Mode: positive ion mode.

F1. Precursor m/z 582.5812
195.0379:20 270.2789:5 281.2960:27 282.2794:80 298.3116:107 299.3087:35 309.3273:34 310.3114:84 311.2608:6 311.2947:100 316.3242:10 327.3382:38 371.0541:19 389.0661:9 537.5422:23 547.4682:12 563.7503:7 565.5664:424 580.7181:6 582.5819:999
The ion is C37H76NO3+. A better scan would help confirm this. Retention 8.9 min.

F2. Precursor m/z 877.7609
59.0626:31 548.4728:13[C34H62NO4+] 560.4735:14 563.4626:11[C30H63N2O7+] 563.4962:19[C35H65NO4+•] 564.5073:34 574.4892:11 575.5034:43 576.5059:69 577.4882:69[C36H65O5+] 578.4890:129 579.4639:20[C35H63O6+] 580.4619:26[C34H62NO6+] 588.5126:11 589.5132:13[C33H69N2O6+] 590.5103:23 591.5002:24 592.5089:33[C37H68O5+•] 601.5150:35[C34H69N2O6+] 602.5210:74 603.5278:28[C38H69NO4+•] 604.5309:66[C38H70NO4+] 605.5124:34 606.5168:71 683.6319:10 842.7302:106[C53H96NO6+] 860.7427:27 877.7601:999[C53H101N2O7+ (precursor)]
Best ion formula, uncertain: C53H101N2O7+. This ion alone may not settle the call. (p = 0.68). Retention 9.3 min.

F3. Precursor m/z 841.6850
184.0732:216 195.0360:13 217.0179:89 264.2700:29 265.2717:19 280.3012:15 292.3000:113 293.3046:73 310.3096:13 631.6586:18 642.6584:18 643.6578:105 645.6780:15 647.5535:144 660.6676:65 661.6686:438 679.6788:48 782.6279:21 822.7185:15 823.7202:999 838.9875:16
Best ion formula, uncertain: C51H94NaO7+. This ion alone may not settle the call. Retention 8.9 min.

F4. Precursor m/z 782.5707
146.9810:16 184.0732:54[C5H15NO4P+] 495.4456:25 509.4218:72[C31H57O5+] 523.4734:48[C33H63O4+] 537.4514:106[C33H61O5+] 549.4844:7 551.5045:15[C35H67O4+] 565.4820:42[C35H65O5+] 577.5124:38 587.5566:22 588.5497:101 593.4919:5[C33H70O6P+] 599.5012:71 641.5549:13[C42H73O4+] 641.6197:41 723.4902:113 765.6482:10 765.6755:8 782.5673:999[C44H81NO8P+ (precursor)]
Best ion formula, uncertain: C44H81NO8P+. (p = 0.71). Retention 8.8 min.

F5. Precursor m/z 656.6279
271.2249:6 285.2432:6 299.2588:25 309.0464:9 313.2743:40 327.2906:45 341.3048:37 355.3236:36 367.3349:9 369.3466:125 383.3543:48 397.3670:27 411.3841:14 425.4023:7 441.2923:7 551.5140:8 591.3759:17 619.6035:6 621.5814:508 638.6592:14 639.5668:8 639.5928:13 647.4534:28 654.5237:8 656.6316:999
The ion is C42H83NNaO2+. This ion alone may not settle the call. Retention 9.1 min.

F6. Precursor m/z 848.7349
184.0718:162 195.0362:65 311.2614:55 531.4415:42[C34H59O4+] 533.4540:63 535.4722:106[C34H63O4+] 545.4543:37 547.4723:415[C35H63O4+] 549.4686:577 551.4433:133 559.4733:92[C36H63O4+] 561.4894:242[C36H65O4+] 563.4852:394 573.4857:244[C37H65O4+] 575.5002:517 576.5073:101 577.4817:999[C36H65O5+] 579.4669:45[C35H63O6+] 589.4828:109[C37H65O5+] 589.5140:60 601.5142:57 603.4985:56[C38H67O5+] 603.5258:39 605.5146:150[C38H69O5+] 790.6248:42 790.6686:37 813.6949:473[C52H93O6+] 831.6993:151
Best ion formula, uncertain: C52H98NO7+. Retention 9.0 min.

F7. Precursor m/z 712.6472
211.2043:9 239.2383:18 313.2707:11 326.2800:12 327.2751:7 340.3022:10 387.3726:13 411.3480:131[C25H47O4+] 412.3861:7 413.3849:7 426.4104:13 427.4069:15 437.9822:8 439.3761:519 440.4165:16 441.4142:10 453.3788:8 467.4095:351[C29H55O4+] 495.4406:254[C31H59O4+] 523.4708:212[C33H63O4+] 537.4884:11 551.5036:156[C35H67O4+] 579.5378:142[C37H71O4+] 607.5590:8 677.6349:113 695.6329:17 710.3395:16 712.6439:999[C43H86NO6+ (precursor)]
The ion is C43H86NO6+. Class: Glycerolipids. (p = 1.00). Retention 9.6 min.

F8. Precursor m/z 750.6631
451.3768:83[C28H51O4+] 453.3948:29[C28H53O4+] 465.3918:53 477.3914:75 479.4059:244 481.4226:115 491.4089:53[C31H55O4+] 493.4244:91[C31H57O4+] 494.4933:18[C32H64NO2+] 495.4402:20[C31H59O4+] 505.4250:82[C32H57O4+] 507.4396:173[C32H59O4+] 509.4506:44 519.4403:61[C33H59O4+] 521.4530:105 522.5237:79[C34H68NO2+] 533.4532:55 535.4708:86[C34H63O4+] 540.5337:28[C34H70NO3+] 547.4681:39 549.4870:50[C35H65O4+] 561.4808:19 563.5015:39[C36H67O4+] 575.5025:31[C37H67O4+] 577.5226:37[C37H69O4+] 603.5336:30[C39H71O4+] 732.7201:37 750.6584:999[C46H88NO6+ (precursor)]
The ion is C46H88NO6+. Class: Glycerolipids. (p = 0.99). Retention 9.5 min.

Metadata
Sample origin: Homo sapiens
Strain: Huh-7
Method: positive mode QTOF
Material: cultured liver cells
Project: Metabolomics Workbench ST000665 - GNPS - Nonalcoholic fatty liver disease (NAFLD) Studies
